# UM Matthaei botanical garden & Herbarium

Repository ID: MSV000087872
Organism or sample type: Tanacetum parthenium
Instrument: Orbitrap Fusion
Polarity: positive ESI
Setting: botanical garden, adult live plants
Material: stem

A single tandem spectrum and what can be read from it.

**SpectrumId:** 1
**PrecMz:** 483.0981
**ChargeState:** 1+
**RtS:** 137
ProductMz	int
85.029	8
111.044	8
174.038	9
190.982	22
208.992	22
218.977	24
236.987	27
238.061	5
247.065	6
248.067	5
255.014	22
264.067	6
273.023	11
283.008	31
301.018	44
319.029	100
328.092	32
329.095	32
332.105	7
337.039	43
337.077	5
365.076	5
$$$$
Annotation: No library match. Formula: undetermined. Mass differences fit C6H10O4 to 337.039. Fragments with one fitting formula: 111.044 C6H7O2+, 85.029 C4H5O2+.
